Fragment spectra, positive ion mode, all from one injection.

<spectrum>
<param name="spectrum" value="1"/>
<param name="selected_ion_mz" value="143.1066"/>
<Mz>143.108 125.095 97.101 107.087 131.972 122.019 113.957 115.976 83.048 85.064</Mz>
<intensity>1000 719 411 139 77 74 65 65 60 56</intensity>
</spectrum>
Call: Ion C8H15O2+, likely [M+H]+ of C8H14O2; structure open. This scan alone may not settle the call. Estimated probability 0.92. Retention 0.9 min.
Ranked candidates for C8H14O2 [M+H]+: gamma-Octanolactone, CCCCC1CCC(=O)O1 (9%) | 3,6-Octanedione, CCC(=O)CCC(=O)CC (4%) | 6-methylheptane-2,5-dione, CC(=O)CCC(=O)C(C)C (3%) | 3-methylheptane-2,6-dione, CC(=O)CCC(C)C(C)=O (3%) | 2,5-Octanedione, CCCC(=O)CCC(C)=O (3%) | not listed (78%)
Annotated peaks: m/z 143.108 precursor | m/z 125.095 C8H13O+ (H2O lost) | m/z 97.101 C7H13+ (CH2O2 lost) | m/z 85.064 C5H9O+ (C3H6O lost)

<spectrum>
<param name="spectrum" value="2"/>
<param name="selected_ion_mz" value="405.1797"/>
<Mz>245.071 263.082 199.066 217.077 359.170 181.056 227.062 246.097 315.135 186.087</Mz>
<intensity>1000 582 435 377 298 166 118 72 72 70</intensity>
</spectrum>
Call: Tentative composition C24H25N2O4+. This scan alone may not settle the call. Estimated probability 0.69. Retention 0.9 min.
Annotated peaks: m/z 315.135 C17H19N2O4+ (C7H6 lost) | m/z 263.082 C16H11N2O2+ | m/z 245.071 C16H9N2O+ | m/z 217.077 C15H9N2+

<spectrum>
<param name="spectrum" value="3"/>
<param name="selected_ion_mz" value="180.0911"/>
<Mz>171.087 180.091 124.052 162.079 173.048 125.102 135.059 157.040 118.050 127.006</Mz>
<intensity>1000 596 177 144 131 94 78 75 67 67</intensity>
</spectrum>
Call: No formula scored well. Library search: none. Retention 1.0 min.

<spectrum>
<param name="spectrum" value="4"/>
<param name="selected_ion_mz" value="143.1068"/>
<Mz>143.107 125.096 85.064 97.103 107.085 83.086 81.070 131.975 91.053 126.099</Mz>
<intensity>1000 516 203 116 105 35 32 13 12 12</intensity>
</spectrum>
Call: Ion C8H15O2+, likely [M+H]+ of C8H14O2; structure open. This scan alone may not settle the call. Estimated probability 0.74. Retention 0.9 min.
Annotated peaks: m/z 143.107 precursor | m/z 125.096 C8H13O+ (H2O lost) | m/z 107.085 C8H11+ (2 H2O lost) | m/z 83.086 C6H11+ (C2H4O2 lost) | m/z 81.070 C6H9+ (C2H6O2 lost)

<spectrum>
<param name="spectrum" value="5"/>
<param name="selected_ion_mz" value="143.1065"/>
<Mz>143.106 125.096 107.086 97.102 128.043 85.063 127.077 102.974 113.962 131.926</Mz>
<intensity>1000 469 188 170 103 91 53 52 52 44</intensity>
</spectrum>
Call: Ion C8H15O2+, likely [M+H]+ of C8H14O2; structure open. This scan alone may not settle the call. Estimated probability 0.91. Retention 0.9 min.
Ranked candidates for C8H14O2 [M+H]+: CCCC1CCCC(=O)O1 (7%) | gamma-Octanolactone, CCCCC1CCC(=O)O1 (3%) | 4-hydroxy-6-methylhept-3-en-2-one, CC(=O)C=C(O)CC(C)C (3%) | not listed (87%)
Annotated peaks: m/z 143.106 precursor | m/z 125.096 C8H13O+ (H2O lost) | m/z 107.086 C8H11+ (2 H2O lost)

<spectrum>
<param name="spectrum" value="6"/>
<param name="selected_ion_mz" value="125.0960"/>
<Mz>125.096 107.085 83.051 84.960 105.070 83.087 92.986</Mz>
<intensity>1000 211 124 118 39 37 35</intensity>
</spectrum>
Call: Composition C8H13O+; not identified further. This scan alone may not settle the call. Retention 1.0 min.

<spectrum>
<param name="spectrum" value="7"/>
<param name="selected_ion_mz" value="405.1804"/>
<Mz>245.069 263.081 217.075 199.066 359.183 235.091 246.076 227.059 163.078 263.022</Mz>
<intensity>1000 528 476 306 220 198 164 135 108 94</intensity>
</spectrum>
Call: Tentative composition C24H25N2O4+. Estimated probability 0.57. Retention 1.0 min.
Annotated peaks: m/z 263.081 C16H11N2O2+ | m/z 246.076 C13H12NO4+ | m/z 245.069 C13H11NO4+• | m/z 227.059 C13H9NO3+• | m/z 217.075 C12H11NO3+•

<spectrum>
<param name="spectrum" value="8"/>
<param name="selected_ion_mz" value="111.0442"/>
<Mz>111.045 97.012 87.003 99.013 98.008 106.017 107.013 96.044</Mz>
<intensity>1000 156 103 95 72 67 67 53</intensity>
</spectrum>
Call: Tentative composition C6H7O2+. This scan alone may not settle the call. Retention 0.7 min.

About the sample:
Organism: Homo sapiens
Acquired on: maXis
Material: feces
Project: Danone fermentation study
Accession: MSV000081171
